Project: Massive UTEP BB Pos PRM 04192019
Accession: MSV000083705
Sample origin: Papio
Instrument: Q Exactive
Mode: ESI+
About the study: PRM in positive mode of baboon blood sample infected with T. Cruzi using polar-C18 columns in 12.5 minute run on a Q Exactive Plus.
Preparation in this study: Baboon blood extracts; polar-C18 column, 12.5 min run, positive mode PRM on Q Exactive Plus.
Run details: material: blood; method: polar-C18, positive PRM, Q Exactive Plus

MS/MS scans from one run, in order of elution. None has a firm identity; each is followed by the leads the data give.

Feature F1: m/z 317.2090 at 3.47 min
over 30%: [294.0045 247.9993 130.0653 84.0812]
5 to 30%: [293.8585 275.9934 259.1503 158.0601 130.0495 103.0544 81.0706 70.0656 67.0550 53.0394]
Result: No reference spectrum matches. No formula scored well. Small ions: 103.0544 C8H7+, 84.0812 C5H10N+, 81.0706 C6H9+, 70.0656 C4H8N+, 67.0550 C5H7+, 53.0394 C4H5+. Often a marker: 84.0812 (lysine or pipecolate immonium), 70.0656 (proline immonium); isomers are possible.

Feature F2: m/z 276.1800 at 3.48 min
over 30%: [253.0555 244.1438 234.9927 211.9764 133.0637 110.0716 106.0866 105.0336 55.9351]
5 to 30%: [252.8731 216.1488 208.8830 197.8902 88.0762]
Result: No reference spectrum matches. No formula scored well. Small ions: 106.0866 C4H12NO2+, 88.0762 C4H10NO+.

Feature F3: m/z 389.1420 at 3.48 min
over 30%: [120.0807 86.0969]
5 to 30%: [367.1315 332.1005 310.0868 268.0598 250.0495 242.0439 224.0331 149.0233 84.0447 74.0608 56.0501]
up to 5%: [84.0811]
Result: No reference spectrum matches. No formula scored well. Small ions: 86.0969 C5H12N+, 84.0447 C4H6NO+, 74.0608 C3H8NO+, 56.0501 C3H6N+. Often a marker: 86.0969 (leucine or isoleucine immonium); isomers are possible.

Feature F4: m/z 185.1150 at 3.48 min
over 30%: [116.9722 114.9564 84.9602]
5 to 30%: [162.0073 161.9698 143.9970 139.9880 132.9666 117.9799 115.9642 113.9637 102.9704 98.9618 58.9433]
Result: Likely inorganic or metal-containing ion. This scan alone may not settle the call. Confidence 0.78.

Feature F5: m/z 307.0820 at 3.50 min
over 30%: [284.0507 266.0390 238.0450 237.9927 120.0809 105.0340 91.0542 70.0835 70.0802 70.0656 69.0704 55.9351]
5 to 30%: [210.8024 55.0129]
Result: Tentative composition C16H11N4O3+. This spectrum alone may not be enough to confirm it.

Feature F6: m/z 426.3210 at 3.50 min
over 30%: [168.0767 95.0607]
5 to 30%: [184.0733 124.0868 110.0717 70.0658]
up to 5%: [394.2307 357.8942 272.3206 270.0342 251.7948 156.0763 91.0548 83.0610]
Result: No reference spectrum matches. No formula scored well. Small ions: 95.0607 C5H7N2+, 70.0658 C4H8N+.

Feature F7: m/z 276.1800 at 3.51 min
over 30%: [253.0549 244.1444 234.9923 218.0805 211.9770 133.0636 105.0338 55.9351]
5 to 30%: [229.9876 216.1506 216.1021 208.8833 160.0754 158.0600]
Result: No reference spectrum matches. No formula scored well.

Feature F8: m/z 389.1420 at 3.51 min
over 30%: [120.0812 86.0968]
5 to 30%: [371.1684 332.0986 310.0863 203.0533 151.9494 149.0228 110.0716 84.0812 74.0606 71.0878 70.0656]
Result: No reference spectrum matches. No formula scored well. Small ions: 120.0812 C8H10N+, 86.0968 C5H12N+, 84.0812 C5H10N+, 74.0606 C3H8NO+, 70.0656 C4H8N+. Often a marker: 120.0812 (phenylalanine immonium), 86.0968 (leucine or isoleucine immonium), 84.0812 (lysine or pipecolate immonium); isomers are possible.

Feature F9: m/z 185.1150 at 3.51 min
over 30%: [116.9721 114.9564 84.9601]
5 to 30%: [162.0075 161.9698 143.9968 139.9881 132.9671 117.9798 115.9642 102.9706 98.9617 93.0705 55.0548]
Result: Likely inorganic or metal-containing ion. This scan alone may not settle the call. Confidence 0.78.

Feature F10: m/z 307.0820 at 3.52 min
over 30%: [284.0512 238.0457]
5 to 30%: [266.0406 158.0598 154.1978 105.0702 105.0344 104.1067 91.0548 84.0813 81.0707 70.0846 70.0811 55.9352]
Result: Tentative composition C16H11N4O3+. This spectrum alone may not be enough to confirm it.

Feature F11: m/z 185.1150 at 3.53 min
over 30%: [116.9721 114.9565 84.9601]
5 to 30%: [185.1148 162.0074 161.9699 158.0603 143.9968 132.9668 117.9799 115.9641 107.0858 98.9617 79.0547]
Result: Likely inorganic or metal-containing ion. This scan alone may not settle the call. Confidence 0.78.

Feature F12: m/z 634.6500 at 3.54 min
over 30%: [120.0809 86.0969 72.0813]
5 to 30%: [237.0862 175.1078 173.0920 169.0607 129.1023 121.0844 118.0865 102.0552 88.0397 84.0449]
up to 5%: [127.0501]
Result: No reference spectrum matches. Candidate ion formulas, none certain: C42H84NO2+ (56% of fragment height). Assuming C42H84NO2+: main product ions: 120.0809 C8H10N+, 118.0865 C5H12NO2+, 102.0552 C4H8NO2+, 88.0397 C3H6NO2+, 86.0969 C5H12N+, 84.0449 C4H6NO+, 72.0813 C4H10N+.

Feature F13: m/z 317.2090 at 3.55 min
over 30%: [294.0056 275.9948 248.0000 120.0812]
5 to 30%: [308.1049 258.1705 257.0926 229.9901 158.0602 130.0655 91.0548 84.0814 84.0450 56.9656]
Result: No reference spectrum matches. No formula scored well. Small ions: 91.0548 C7H7+, 84.0814 C5H10N+, 84.0450 C4H6NO+. Often a marker: 84.0450 (glutamate or glutamine fragment); isomers are possible.

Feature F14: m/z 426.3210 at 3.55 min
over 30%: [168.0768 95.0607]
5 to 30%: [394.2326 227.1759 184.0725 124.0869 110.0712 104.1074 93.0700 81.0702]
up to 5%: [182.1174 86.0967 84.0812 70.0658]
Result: Tentative composition C24H44NO5+. This spectrum alone may not be enough to confirm it.

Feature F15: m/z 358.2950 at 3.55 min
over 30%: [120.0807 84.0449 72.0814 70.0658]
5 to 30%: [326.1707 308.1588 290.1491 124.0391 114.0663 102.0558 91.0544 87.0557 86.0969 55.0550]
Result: Tentative composition C20H40NO4+. Confidence 0.61.
Peak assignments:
  m/z 124.0391 C6H6NO2+
  m/z 120.0807 C8H10N+
  m/z 102.0558 C4H8NO2+
  m/z 91.0544 C7H7+
  m/z 86.0969 C5H12N+
  m/z 84.0449 C4H6NO+
  m/z 72.0814 C4H10N+
  m/z 70.0658 C4H8N+
  m/z 55.0550 C4H7+

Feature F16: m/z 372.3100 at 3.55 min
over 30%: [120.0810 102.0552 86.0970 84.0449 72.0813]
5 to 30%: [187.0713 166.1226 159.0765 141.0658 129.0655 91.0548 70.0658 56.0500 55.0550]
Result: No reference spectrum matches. Candidate ion formulas, none certain: C21H42NO4+ (72% of fragment height). Assuming C21H42NO4+: main product ions: 166.1226 C10H16NO+, 91.0548 C7H7+, 55.0550 C4H7+.

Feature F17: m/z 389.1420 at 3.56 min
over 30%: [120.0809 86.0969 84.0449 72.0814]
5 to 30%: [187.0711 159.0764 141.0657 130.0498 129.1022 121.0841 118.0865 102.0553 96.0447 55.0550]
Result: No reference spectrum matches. No formula scored well. Small ions: 120.0809 C8H10N+, 118.0865 C5H12NO2+, 102.0553 C4H8NO2+, 86.0969 C5H12N+, 84.0449 C4H6NO+, 72.0814 C4H10N+, 55.0550 C4H7+. Often a marker: 120.0809 (phenylalanine immonium), 86.0969 (leucine or isoleucine immonium), 84.0449 (glutamate or glutamine fragment); isomers are possible.

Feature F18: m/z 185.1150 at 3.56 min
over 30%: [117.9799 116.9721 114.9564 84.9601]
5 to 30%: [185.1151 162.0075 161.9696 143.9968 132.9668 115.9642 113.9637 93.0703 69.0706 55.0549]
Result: Likely inorganic or metal-containing ion. This scan alone may not settle the call. Confidence 0.78.

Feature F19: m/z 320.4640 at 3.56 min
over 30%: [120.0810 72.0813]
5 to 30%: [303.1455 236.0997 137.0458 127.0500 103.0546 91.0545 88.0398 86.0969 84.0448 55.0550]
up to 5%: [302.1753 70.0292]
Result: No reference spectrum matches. No formula scored well. Small ions: 120.0810 C8H10N+, 103.0546 C8H7+, 91.0545 C7H7+, 88.0398 C3H6NO2+, 86.0969 C5H12N+, 84.0448 C4H6NO+, 72.0813 C4H10N+, 55.0550 C4H7+. Often a marker: 120.0810 (phenylalanine immonium); isomers are possible.

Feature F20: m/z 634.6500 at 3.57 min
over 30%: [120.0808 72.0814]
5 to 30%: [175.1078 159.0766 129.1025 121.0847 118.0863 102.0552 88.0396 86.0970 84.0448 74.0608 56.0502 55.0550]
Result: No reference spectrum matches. Candidate ion formulas, none certain: C42H84NO2+ (69% of fragment height). Assuming C42H84NO2+: fragments: 120.0808 C8H10N+, 118.0863 C5H12NO2+, 102.0552 C4H8NO2+, 88.0396 C3H6NO2+, 86.0970 C5H12N+, 84.0448 C4H6NO+, 74.0608 C3H8NO+, 72.0814 C4H10N+, 56.0502 C3H6N+, 55.0550 C4H7+.

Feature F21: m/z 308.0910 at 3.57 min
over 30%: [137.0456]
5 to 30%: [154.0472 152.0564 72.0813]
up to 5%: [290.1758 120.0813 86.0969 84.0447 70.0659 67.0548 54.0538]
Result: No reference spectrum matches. Candidate ion formulas, none certain: C10H18N3O6S+ (88% of fragment height). Small ions: 72.0813 C4H10N+.

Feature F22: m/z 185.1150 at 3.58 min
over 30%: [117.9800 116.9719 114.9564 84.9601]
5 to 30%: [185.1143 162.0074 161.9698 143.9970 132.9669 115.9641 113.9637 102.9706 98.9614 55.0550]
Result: Likely inorganic or metal-containing ion. This scan alone may not settle the call. Confidence 0.78.

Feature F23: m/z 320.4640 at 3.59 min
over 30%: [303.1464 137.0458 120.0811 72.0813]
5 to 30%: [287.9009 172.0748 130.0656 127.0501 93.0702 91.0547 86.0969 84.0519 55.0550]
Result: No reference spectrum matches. No formula scored well. Small ions: 120.0811 C8H10N+, 93.0702 C7H9+, 91.0547 C7H7+, 86.0969 C5H12N+, 72.0813 C4H10N+, 55.0550 C4H7+. Often a marker: 120.0811 (phenylalanine immonium); isomers are possible.

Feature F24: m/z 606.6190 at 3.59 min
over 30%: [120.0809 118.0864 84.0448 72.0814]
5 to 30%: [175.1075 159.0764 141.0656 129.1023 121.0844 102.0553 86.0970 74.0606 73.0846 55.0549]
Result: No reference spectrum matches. Candidate ion formulas, none certain: C40H80NO2+ (55% of fragment height). Small ions: 120.0809 C8H10N+, 118.0864 C5H12NO2+, 102.0553 C4H8NO2+, 86.0970 C5H12N+, 84.0448 C4H6NO+, 74.0606 C3H8NO+, 72.0814 C4H10N+, 55.0549 C4H7+. Often a marker: 120.0809 (phenylalanine immonium), 86.0970 (leucine or isoleucine immonium), 84.0448 (glutamate or glutamine fragment); isomers are possible.

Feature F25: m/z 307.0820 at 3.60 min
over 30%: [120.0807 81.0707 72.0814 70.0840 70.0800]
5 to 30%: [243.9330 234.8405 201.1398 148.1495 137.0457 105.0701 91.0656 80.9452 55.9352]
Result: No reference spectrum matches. No formula scored well. Small ions: 105.0701 C8H9+, 81.0707 C6H9+, 72.0814 C4H10N+.

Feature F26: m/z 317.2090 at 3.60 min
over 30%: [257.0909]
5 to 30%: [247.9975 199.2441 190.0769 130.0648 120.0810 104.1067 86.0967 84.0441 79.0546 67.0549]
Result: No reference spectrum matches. No formula scored well. Small ions: 104.1067 C5H14NO+, 86.0967 C5H12N+, 79.0546 C6H7+, 67.0549 C5H7+. Often a marker: 104.1067 (choline), 86.0967 (leucine or isoleucine immonium); isomers are possible.

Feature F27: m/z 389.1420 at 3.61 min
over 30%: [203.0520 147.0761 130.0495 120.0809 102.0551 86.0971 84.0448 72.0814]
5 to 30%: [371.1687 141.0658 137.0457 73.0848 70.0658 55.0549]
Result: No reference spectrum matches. No formula scored well. Small ions: 147.0761 C5H11N2O3+, 120.0809 C8H10N+, 102.0551 C4H8NO2+, 86.0971 C5H12N+, 84.0448 C4H6NO+, 72.0814 C4H10N+, 70.0658 C4H8N+, 55.0549 C4H7+. Often a marker: 120.0809 (phenylalanine immonium), 86.0971 (leucine or isoleucine immonium), 84.0448 (glutamate or glutamine fragment); isomers are possible.

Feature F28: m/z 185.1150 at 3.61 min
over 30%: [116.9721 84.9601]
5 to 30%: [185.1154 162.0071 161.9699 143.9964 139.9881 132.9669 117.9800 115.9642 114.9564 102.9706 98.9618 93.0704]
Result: Likely inorganic or metal-containing ion. This scan alone may not settle the call. Confidence 0.78.

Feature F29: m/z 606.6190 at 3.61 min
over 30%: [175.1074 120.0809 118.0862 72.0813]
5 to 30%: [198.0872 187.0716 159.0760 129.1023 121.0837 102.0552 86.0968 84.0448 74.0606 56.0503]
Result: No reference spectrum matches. Candidate ion formulas, none certain: C40H80NO2+ (53% of fragment height). Assuming C40H80NO2+: fragments: 120.0809 C8H10N+, 118.0862 C5H12NO2+, 102.0552 C4H8NO2+, 86.0968 C5H12N+, 84.0448 C4H6NO+, 74.0606 C3H8NO+, 72.0813 C4H10N+, 56.0503 C3H6N+.
